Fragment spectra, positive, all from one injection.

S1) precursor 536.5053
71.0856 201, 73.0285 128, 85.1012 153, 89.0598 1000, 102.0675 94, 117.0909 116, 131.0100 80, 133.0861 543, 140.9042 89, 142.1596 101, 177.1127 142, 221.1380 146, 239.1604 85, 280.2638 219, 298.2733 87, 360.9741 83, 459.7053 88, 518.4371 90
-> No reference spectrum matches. No confident formula. Low-mass fragments fit 142.1596 C9H20N+, 117.0909 C6H13O2+, 89.0598 C4H9O2+, 85.1012 C6H13+, 73.0285 C3H5O2+, 71.0856 C5H11+. Possible markers: 89.0598 (polyethylene glycol unit). The spectrum may be mixed. RT = 368 s Collision energy 35.

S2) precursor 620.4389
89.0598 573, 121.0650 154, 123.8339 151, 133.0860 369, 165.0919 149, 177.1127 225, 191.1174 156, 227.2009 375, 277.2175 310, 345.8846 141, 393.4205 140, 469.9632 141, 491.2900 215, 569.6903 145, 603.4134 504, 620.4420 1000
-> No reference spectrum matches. No confident formula. Low-mass fragments fit 121.0650 C8H9O+, 89.0598 C4H9O2+. Possible markers: 89.0598 (polyethylene glycol unit). RT = 368 s Collision energy 35.

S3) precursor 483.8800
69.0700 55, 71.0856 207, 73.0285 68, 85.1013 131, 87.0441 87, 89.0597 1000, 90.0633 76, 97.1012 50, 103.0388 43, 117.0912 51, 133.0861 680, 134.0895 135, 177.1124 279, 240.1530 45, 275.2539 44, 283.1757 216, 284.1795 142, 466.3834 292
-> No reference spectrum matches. No confident formula. Low-mass fragments fit 117.0912 C6H13O2+, 89.0597 C4H9O2+, 87.0441 C4H7O2+, 85.1013 C6H13+, 73.0285 C3H5O2+, 71.0856 C5H11+, 69.0700 C5H9+. Possible markers: 89.0597 (polyethylene glycol unit). The spectrum may be mixed. RT = 368 s Collision energy 35.

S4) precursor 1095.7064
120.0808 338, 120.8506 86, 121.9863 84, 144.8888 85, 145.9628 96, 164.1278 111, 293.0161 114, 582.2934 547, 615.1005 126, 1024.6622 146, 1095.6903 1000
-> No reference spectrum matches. No confident formula. Low-mass fragments fit 164.1278 C7H18NO3+, 120.0808 C8H10N+. Possible markers: 120.0808 (phenylalanine immonium). RT = 369 s Collision energy 35.

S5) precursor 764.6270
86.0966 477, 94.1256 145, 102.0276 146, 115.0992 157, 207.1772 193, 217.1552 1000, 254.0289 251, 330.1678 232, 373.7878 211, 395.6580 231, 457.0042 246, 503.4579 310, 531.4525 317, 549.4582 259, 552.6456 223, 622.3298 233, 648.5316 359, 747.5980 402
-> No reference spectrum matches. No confident formula. Neutral losses: NH3 to 747.5980. Low-mass fragments fit 86.0966 C5H12N+. Possible markers: 86.0966 (leucine or isoleucine immonium). RT = 370 s Collision energy 35.

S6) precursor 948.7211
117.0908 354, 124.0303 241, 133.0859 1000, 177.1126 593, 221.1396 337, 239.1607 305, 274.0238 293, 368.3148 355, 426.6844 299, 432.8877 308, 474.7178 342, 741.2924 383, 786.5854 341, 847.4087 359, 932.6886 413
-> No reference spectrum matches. No confident formula. Low-mass fragments fit 117.0908 C6H13O2+. RT = 370 s Collision energy 35.

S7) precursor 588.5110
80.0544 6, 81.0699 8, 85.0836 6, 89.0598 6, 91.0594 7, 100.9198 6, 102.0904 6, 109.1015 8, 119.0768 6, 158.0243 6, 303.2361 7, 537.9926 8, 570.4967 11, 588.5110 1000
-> Composition C36H66N3O3+; not identified further. A better scan would help confirm this. RT = 371 s Collision energy 35.

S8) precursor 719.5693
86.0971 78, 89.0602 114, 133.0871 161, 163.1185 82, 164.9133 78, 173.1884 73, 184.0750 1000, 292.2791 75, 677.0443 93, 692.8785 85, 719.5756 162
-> Likely the lipid SM 34:1;O3 (C39H79N2O7P, [M+H]+). A better scan would help confirm this. Confidence 0.71. RT = 371 s Collision energy 35.

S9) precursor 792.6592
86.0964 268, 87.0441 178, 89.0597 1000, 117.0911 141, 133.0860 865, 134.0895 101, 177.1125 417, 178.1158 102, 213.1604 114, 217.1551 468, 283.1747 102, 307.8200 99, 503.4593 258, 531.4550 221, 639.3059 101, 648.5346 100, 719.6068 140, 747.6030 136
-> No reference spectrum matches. No confident formula. Low-mass fragments fit 117.0911 C6H13O2+, 89.0597 C4H9O2+, 87.0441 C4H7O2+, 86.0964 C5H12N+. Possible markers: 89.0597 (polyethylene glycol unit), 86.0964 (leucine or isoleucine immonium). The spectrum may be mixed. RT = 371 s Collision energy 35.

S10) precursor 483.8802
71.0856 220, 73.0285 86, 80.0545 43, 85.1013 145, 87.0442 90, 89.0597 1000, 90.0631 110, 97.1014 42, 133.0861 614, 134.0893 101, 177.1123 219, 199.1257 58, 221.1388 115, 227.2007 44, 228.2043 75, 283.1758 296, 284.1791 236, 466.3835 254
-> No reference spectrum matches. No confident formula. Low-mass fragments fit 89.0597 C4H9O2+, 87.0442 C4H7O2+, 85.1013 C6H13+, 73.0285 C3H5O2+, 71.0856 C5H11+. Possible markers: 89.0597 (polyethylene glycol unit). The spectrum may be mixed. RT = 372 s Collision energy 35.

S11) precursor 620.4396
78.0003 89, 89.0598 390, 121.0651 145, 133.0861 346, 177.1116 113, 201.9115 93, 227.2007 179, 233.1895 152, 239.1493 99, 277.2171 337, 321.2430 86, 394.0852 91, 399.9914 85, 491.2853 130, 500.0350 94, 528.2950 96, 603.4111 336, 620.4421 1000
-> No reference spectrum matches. No confident formula. Neutral losses: NH3 to 603.4111. Low-mass fragments fit 121.0651 C8H9O+, 89.0598 C4H9O2+. Possible markers: 89.0598 (polyethylene glycol unit). RT = 372 s Collision energy 35.

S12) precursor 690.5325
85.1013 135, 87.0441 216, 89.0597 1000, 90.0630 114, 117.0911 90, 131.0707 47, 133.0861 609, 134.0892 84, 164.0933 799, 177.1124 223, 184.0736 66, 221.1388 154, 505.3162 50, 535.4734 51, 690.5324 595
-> Best ion formula, uncertain: C41H72NO7+. This ion alone may not settle the call. Confidence 0.65. The spectrum may be mixed. RT = 372 s Collision energy 35.

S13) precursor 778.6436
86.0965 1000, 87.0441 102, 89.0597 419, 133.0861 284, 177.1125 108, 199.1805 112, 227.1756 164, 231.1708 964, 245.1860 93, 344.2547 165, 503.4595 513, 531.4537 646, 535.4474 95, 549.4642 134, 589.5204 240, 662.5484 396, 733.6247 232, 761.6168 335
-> Best ion formula, uncertain: C44H84N5O6+. Confidence 0.78. The spectrum may be mixed. RT = 373 s Collision energy 35.

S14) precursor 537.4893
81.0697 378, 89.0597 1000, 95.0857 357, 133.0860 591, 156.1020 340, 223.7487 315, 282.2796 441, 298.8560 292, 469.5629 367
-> Best ion formula, uncertain: C34H65O4+. Likely class: Glycerolipids. Confidence 0.72. RT = 373 s Collision energy 35.

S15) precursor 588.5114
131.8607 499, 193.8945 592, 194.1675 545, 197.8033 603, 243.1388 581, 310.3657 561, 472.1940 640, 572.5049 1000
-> Composition C36H66N3O3+; not identified further. A better scan would help confirm this. Some main peaks are unassigned, so the spectrum may be mixed. RT = 373 s Collision energy 35.

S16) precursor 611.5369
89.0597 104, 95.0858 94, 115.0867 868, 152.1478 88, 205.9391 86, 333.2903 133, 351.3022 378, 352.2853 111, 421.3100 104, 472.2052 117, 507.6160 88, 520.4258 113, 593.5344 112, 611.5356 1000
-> Best ion formula, uncertain: C36H71N2O5+. Likely class: Carboxylic acids and derivatives. Confidence 0.75. RT = 373 s Collision energy 35.
Possible structures for C36H70N2O5 [M+H]+ (probability): 5-amino-2-(7-henicosanoyloxydecanoylamino)pentanoic acid, CCCCCCCCCCCCCCCCCCCCC(=O)OC(CCC)CCCCCC(=O)NC(CCCN)C(=O)O: 0.10; 5-amino-2-(9-decanoyloxyhenicosanoylamino)pentanoic acid, CCCCCCCCCCCCC(CCCCCCCC(=O)NC(CCCN)C(=O)O)OC(=O)CCCCCCCCC: 0.08; 5-amino-2-(9-undecanoyloxyicosanoylamino)pentanoic acid, CCCCCCCCCCCC(CCCCCCCC(=O)NC(CCCN)C(=O)O)OC(=O)CCCCCCCCCC: 0.06; 5-amino-2-(9-dodecanoyloxynonadecanoylamino)pentanoic acid, CCCCCCCCCCCC(=O)OC(CCCCCCCCCC)CCCCCCCC(=O)NC(CCCN)C(=O)O: 0.05; CCCCCCCCCCCCCCCC(=O)OC(CCCCCCC)CCCCCCC(=O)NC(CCCN)C(=O)O: 0.04; other: 0.67

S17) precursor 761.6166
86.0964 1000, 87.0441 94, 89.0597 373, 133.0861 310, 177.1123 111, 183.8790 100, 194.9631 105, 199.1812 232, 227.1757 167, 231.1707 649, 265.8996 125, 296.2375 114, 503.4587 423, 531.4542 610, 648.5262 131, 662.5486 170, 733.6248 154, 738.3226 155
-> Best ion formula, uncertain: C44H81N4O6+. This ion alone may not settle the call. Confidence 0.71. RT = 373 s Collision energy 35.

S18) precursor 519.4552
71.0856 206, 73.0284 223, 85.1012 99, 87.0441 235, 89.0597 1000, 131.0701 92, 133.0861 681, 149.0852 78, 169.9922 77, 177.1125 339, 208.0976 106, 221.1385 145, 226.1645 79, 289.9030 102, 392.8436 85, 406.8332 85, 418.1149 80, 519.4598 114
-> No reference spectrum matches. No confident formula. Low-mass fragments fit 131.0701 C6H11O3+, 89.0597 C4H9O2+, 87.0441 C4H7O2+, 85.1012 C6H13+, 73.0284 C3H5O2+, 71.0856 C5H11+. Possible markers: 89.0597 (polyethylene glycol unit). The spectrum may be mixed. RT = 373 s Collision energy 35.

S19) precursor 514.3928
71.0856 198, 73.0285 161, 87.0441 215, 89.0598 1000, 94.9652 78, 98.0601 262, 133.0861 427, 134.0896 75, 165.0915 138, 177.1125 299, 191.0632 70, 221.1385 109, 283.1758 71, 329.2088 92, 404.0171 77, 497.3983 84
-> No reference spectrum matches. No confident formula. Low-mass fragments fit 165.0915 C10H13O2+, 98.0601 C5H8NO+, 89.0598 C4H9O2+, 87.0441 C4H7O2+, 73.0285 C3H5O2+, 71.0856 C5H11+. Possible markers: 89.0598 (polyethylene glycol unit). The spectrum may be mixed. RT = 374 s Collision energy 35.

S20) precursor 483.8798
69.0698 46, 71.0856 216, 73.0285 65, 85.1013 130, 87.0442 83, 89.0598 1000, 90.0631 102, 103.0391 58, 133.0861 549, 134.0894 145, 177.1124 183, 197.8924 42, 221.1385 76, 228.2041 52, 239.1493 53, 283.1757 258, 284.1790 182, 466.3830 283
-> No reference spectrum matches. No confident formula. Low-mass fragments fit 103.0391 C4H7O3+, 89.0598 C4H9O2+, 87.0442 C4H7O2+, 85.1013 C6H13+, 73.0285 C3H5O2+, 71.0856 C5H11+. Possible markers: 89.0598 (polyethylene glycol unit). The spectrum may be mixed. RT = 375 s Collision energy 35.

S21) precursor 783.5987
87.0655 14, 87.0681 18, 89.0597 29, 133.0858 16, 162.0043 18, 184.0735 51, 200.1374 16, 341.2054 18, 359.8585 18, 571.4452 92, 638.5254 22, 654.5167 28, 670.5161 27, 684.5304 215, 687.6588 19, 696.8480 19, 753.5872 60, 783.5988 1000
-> Best ion formula, uncertain: C44H80N4NaO6+. This ion alone may not settle the call. Confidence 0.76. RT = 375 s Collision energy 35.

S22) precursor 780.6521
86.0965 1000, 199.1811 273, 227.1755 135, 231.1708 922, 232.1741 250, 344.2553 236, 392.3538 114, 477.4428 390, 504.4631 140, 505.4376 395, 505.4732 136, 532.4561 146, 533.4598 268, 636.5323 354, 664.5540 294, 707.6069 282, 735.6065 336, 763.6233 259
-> Best ion formula, uncertain: C44H84N5O6+. What was isolated is the M+2 isotope of that ion. Confidence 0.51. RT = 375 s Collision energy 35.

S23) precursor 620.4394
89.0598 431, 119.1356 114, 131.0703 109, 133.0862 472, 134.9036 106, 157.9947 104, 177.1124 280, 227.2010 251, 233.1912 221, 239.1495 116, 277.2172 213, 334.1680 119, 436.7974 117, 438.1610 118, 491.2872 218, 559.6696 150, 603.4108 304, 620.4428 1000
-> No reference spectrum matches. No confident formula. Neutral losses: NH3 to 603.4108. Low-mass fragments fit 131.0703 C6H11O3+, 89.0598 C4H9O2+. Possible markers: 89.0598 (polyethylene glycol unit). RT = 375 s Collision energy 35.

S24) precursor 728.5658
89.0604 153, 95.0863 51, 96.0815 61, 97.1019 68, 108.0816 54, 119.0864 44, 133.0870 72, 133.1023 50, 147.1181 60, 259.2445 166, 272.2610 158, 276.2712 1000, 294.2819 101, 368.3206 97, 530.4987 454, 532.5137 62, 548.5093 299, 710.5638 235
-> Composition C41H78NO9+; not identified further. RT = 377 s Collision energy 35.

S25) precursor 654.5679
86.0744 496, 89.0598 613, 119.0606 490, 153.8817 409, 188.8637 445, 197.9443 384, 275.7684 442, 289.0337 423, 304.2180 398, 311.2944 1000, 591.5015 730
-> Best ion formula, uncertain: C39H76NO6+. A better scan would help confirm this. RT = 378 s Collision energy 35.

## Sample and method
Sample origin: Homo sapiens
Mass spectrometer: Obitrap ID-X Tribrid
Method: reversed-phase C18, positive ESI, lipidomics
Time: 219 days post-mortem
Clinical group: deceased body donor
Material: tibial bone
Decomposition stage: Skeletonised
Dataset: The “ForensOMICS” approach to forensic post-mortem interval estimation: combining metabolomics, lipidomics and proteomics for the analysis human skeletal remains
